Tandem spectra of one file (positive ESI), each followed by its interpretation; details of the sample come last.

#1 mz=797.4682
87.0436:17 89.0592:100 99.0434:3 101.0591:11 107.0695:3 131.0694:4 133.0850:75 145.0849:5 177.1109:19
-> Tentative composition C35H73O19+. (p = 0.69). It comes off at 285 s.
Peak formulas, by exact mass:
  87.0436: C4H7O2+
  89.0592: C4H9O2+
  101.0591: C5H9O2+
  133.0850: C6H13O3+
  145.0849: C7H13O3+
  177.1109: C8H17O4+

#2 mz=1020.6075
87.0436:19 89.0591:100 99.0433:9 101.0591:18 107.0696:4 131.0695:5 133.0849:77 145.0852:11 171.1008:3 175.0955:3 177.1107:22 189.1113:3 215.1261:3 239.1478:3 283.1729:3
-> Low-mass fragments fit 145.0852 C7H13O3+, 133.0849 C6H13O3+, 131.0695 C6H11O3+, 101.0591 C5H9O2+, 99.0433 C5H7O2+, 89.0591 C4H9O2+, 87.0436 C4H7O2+. Often a marker: 133.0849 (polyethylene glycol unit), 89.0591 (polyethylene glycol unit); isomers are possible. It comes off at 293 s.

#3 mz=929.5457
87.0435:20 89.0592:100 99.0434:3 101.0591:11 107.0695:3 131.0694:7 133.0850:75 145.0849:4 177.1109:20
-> Tentative composition C41H85O22+. (p = 0.61). It comes off at 300 s.
Peak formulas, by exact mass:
  87.0435: C4H7O2+
  89.0592: C4H9O2+
  101.0591: C5H9O2+
  131.0694: C6H11O3+
  133.0850: C6H13O3+
  145.0849: C7H13O3+
  177.1109: C8H17O4+

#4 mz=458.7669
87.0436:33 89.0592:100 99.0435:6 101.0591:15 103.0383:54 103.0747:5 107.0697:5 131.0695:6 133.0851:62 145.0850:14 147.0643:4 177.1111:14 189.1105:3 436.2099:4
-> Low-mass fragments fit 145.0850 C7H13O3+, 133.0851 C6H13O3+, 131.0695 C6H11O3+, 103.0383 C4H7O3+, 101.0591 C5H9O2+, 99.0435 C5H7O2+, 89.0592 C4H9O2+, 87.0436 C4H7O2+. Often a marker: 133.0851 (polyethylene glycol unit), 89.0592 (polyethylene glycol unit); isomers are possible. It comes off at 301 s.

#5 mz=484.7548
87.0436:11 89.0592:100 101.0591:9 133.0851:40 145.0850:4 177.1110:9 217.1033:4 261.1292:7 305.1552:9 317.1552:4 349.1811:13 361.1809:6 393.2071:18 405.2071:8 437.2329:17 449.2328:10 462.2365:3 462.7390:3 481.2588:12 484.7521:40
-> Low-mass fragments fit 133.0851 C6H13O3+, 101.0591 C5H9O2+, 89.0592 C4H9O2+, 87.0436 C4H7O2+. Often a marker: 133.0851 (polyethylene glycol unit), 89.0592 (polyethylene glycol unit); isomers are possible. It comes off at 301 s.

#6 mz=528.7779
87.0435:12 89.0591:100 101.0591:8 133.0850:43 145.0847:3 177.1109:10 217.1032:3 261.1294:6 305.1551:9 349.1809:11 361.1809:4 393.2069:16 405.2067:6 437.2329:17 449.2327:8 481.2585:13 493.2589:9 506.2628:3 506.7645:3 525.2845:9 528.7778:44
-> Low-mass fragments fit 133.0850 C6H13O3+, 101.0591 C5H9O2+, 89.0591 C4H9O2+, 87.0435 C4H7O2+. Often a marker: 133.0850 (polyethylene glycol unit), 89.0591 (polyethylene glycol unit); isomers are possible. It comes off at 310 s.

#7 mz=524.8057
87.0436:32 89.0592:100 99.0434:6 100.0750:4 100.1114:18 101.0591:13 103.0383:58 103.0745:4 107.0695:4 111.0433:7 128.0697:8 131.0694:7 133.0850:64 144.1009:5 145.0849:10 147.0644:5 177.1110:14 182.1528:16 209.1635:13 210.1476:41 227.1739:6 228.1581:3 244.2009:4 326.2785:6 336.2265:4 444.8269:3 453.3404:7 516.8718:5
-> Low-mass fragments fit 145.0849 C7H13O3+, 133.0850 C6H13O3+, 131.0694 C6H11O3+, 128.0697 C6H10NO2+, 111.0433 C6H7O2+, 103.0383 C4H7O3+, 101.0591 C5H9O2+, 100.1114 C6H14N+, 99.0434 C5H7O2+, 89.0592 C4H9O2+, 87.0436 C4H7O2+. Often a marker: 133.0850 (polyethylene glycol unit), 89.0592 (polyethylene glycol unit); isomers are possible. It comes off at 316 s.

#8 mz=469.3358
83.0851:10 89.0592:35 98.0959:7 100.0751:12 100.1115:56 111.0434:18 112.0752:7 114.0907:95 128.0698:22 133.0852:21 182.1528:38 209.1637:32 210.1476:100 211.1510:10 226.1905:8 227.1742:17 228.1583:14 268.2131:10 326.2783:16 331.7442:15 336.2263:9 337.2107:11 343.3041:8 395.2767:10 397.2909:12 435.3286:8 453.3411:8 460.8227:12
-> Likely formula C24H44N4O5 ([M+H]+, ion C24H45N4O5+). (p = 0.79). It comes off at 329 s.
Peak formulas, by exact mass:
  83.0851: C6H11+
  98.0959: C6H12N+
  100.0751: C5H10NO+
  100.1115: C6H14N+
  111.0434: C6H7O2+
  112.0752: C6H10NO+
  114.0907: C6H12NO+
  128.0698: C6H10NO2+
  182.1528: C11H20NO+
  209.1637: C12H21N2O+
  210.1476: C12H20NO2+
  226.1905: C12H24N3O+
  227.1742: C12H23N2O2+
  228.1583: C12H22NO3+
  326.2783: C18H36N3O2+
  336.2263: C18H30N3O3+
  337.2107: C18H29N2O4+
  343.3041: C18H39N4O2+

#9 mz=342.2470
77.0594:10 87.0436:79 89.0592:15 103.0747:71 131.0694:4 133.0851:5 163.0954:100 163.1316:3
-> Low-mass fragments fit 103.0747 C5H11O2+, 89.0592 C4H9O2+, 87.0436 C4H7O2+, 77.0594 C3H9O2+. It comes off at 350 s.

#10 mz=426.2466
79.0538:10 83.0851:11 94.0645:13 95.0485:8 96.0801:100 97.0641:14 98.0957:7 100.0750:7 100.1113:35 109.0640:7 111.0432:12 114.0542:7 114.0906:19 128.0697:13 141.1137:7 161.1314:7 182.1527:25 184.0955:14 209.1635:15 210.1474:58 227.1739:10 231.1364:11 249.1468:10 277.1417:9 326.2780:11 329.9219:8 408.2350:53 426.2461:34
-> Tentative composition C22H36NO7+. This scan alone may not settle the call. (p = 0.84). It comes off at 353 s.
Peak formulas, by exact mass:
  79.0538: C6H7+
  83.0851: C6H11+
  94.0645: C6H8N+
  95.0485: C6H7O+
  96.0801: C6H10N+
  97.0641: C6H9O+
  98.0957: C6H12N+
  100.0750: C5H10NO+
  100.1113: C6H14N+
  109.0640: C7H9O+
  111.0432: C6H7O2+
  114.0542: C5H8NO2+
  114.0906: C6H12NO+
  128.0697: C6H10NO2+
  161.1314: C12H17+
  182.1527: C11H20NO+
  184.0955: C9H14NO3+
  210.1474: C12H20NO2+
  231.1364: C15H19O2+
  249.1468: C15H21O3+
  277.1417: C16H21O4+
  408.2350: C22H34NO6+ (loss of H2O)
  426.2461: C22H36NO7+ (precursor)

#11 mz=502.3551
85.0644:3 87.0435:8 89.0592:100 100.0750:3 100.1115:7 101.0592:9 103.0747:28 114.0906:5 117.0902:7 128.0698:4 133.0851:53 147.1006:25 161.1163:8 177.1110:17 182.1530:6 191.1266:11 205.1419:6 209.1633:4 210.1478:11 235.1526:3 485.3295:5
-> Likely formula C23H48O10 ([M+NH4]+, ion C23H52NO10+). Class: Organooxygen compounds. (p = 0.84). It comes off at 356 s.
Chance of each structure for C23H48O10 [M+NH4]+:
  CC(CO)OCC(C)OCC(C)OCC(C)OCC(C)OCCOCCOCCOCCO (in silico) (9%)
  CC(O)COC(C)COC(C)COC(C)COC(C)COCCOCCOCCOCCO (in silico) (8%)
  something else (83%)
Peak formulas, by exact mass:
  87.0435: C4H7O2+
  89.0592: C4H9O2+
  101.0592: C5H9O2+
  103.0747: C5H11O2+
  117.0902: C6H13O2+
  133.0851: C6H13O3+
  147.1006: C7H15O3+
  161.1163: C8H17O3+
  177.1110: C8H17O4+
  182.1530: C11H20NO+
  191.1266: C9H19O4+
  205.1419: C10H21O4+
  210.1478: C12H20NO2+
  485.3295: C23H49O10+ (loss of NH3)

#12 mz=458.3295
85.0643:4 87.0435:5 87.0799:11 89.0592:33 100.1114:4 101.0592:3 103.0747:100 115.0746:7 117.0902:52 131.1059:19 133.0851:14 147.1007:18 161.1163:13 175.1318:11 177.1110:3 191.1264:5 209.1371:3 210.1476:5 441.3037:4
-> Likely formula C21H44O9 ([M+NH4]+, ion C21H48NO9+). (p = 0.88). It comes off at 360 s.
Peak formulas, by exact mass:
  87.0435: C4H7O2+
  87.0799: C5H11O+
  89.0592: C4H9O2+
  103.0747: C5H11O2+
  115.0746: C6H11O2+
  117.0902: C6H13O2+
  131.1059: C7H15O2+
  133.0851: C6H13O3+
  147.1007: C7H15O3+
  161.1163: C8H17O3+
  175.1318: C9H19O3+
  191.1264: C9H19O4+
  210.1476: C12H20NO2+

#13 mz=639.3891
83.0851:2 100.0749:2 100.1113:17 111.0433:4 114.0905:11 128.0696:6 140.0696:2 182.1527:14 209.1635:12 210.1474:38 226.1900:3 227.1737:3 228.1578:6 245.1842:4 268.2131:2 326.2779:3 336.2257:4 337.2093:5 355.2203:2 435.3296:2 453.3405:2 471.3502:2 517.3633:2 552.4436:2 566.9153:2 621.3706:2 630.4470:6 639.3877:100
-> Tentative composition C29H60NaO13+. Another ion of the same compound would help confirm this. It comes off at 366 s.

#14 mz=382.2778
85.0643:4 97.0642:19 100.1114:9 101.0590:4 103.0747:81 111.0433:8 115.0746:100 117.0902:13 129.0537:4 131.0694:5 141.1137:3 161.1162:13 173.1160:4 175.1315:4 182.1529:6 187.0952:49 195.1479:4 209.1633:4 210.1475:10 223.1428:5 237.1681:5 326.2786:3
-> Likely formula C18H36O7 ([M+NH4]+, ion C18H40NO7+). Class: Organooxygen compounds. This scan alone may not settle the call. (p = 0.89). It comes off at 374 s.
Peak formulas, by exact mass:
  85.0643: C5H9O+
  97.0642: C6H9O+
  103.0747: C5H11O2+
  111.0433: C6H7O2+
  115.0746: C6H11O2+
  117.0902: C6H13O2+
  129.0537: C6H9O3+
  131.0694: C6H11O3+
  161.1162: C8H17O3+
  173.1160: C9H17O3+
  175.1315: C9H19O3+
  182.1529: C11H20NO+
  187.0952: C9H15O4+
  210.1475: C12H20NO2+
  237.1681: C11H25O5+

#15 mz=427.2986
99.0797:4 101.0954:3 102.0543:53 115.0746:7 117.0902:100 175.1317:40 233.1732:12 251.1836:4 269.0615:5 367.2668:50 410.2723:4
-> Tentative composition C19H43N2O8+. Another ion of the same compound would help confirm this. (p = 0.81). It comes off at 375 s.
Peak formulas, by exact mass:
  99.0797: C6H11O+
  102.0543: C4H8NO2+
  115.0746: C6H11O2+
  117.0902: C6H13O2+
  175.1317: C9H19O3+
  233.1732: C12H25O4+
  251.1836: C12H27O5+
  367.2668: C18H39O7+ (loss of CH4N2O)

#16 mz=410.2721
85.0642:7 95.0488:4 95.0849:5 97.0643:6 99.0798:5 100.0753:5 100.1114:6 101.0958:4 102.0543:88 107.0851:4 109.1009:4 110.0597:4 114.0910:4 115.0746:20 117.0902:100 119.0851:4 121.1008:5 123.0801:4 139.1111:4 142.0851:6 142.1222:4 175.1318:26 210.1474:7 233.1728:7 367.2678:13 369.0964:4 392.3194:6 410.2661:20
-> Likely formula C19H39NO8 ([M+H]+, ion C19H40NO8+). Class: Carboxylic acids and derivatives. (p = 0.81). It comes off at 378 s.
Chance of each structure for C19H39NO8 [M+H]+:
  CC(CO)OCC(C)OCC(C)OCC(C)OCC(C)OCC(C)OC(N)=O (in silico) (10%)
  CC(O)COC(C)COC(C)COC(C)COC(C)COC(C)COC(N)=O (in silico) (4%)
  something else (86%)
Peak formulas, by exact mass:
  85.0642: C5H9O+
  95.0488: C6H7O+
  95.0849: C7H11+
  97.0643: C6H9O+
  99.0798: C6H11O+
  100.0753: C5H10NO+
  100.1114: C6H14N+
  101.0958: C6H13O+
  102.0543: C4H8NO2+
  109.1009: C8H13+
  114.0910: C6H12NO+
  115.0746: C6H11O2+
  117.0902: C6H13O2+
  119.0851: C9H11+
  121.1008: C9H13+
  123.0801: C8H11O+
  142.0851: C7H12NO2+
  142.1222: C8H16NO+
  175.1318: C9H19O3+
  210.1474: C12H20NO2+
  233.1728: C12H25O4+
  367.2678: C18H39O7+ (loss of HNCO)

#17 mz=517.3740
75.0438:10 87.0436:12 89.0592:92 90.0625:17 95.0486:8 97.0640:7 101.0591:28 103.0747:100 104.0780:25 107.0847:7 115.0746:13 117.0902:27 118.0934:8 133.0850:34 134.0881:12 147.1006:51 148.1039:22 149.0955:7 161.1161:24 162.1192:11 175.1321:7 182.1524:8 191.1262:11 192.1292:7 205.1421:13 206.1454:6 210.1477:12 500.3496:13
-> Likely formula C24H50O10 ([M+NH4]+, ion C24H54NO10+). Class: Organooxygen compounds. The selected precursor is its M+1 isotope peak. (p = 0.90). It comes off at 379 s.

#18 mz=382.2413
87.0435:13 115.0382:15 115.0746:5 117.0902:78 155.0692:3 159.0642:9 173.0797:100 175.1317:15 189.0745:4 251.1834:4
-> Tentative formulas, best first: C17H36NO8+ 0.78. The first would be C17H32O8 as [M+NH4]+. Under C17H36NO8+: fragments: 175.1317 C9H19O3+, 173.0797 C8H13O4+, 159.0642 C7H11O4+, 117.0902 C6H13O2+, 115.0746 C6H11O2+, 115.0382 C5H7O3+, 87.0435 C4H7O2+. It comes off at 388 s.

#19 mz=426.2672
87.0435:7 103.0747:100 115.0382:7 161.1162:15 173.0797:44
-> Tentative formulas, best first: C19H40NO9+ 0.79. The first would be C19H36O9 as [M+NH4]+. Under C19H40NO9+: main product ions: 173.0797 C8H13O4+, 161.1162 C8H17O3+, 115.0382 C5H7O3+, 103.0747 C5H11O2+, 87.0435 C4H7O2+. It comes off at 391 s.

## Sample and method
Source given for the study: environmental samples
Instrument: Q Exactive
Study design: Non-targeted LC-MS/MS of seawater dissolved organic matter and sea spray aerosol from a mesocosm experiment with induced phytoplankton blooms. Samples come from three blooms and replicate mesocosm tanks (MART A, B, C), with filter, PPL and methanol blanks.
Setting: BEAST 2018 mesocosm experiment
Bloom: 2
Material: sea spray aerosol
Time: time point B
Project: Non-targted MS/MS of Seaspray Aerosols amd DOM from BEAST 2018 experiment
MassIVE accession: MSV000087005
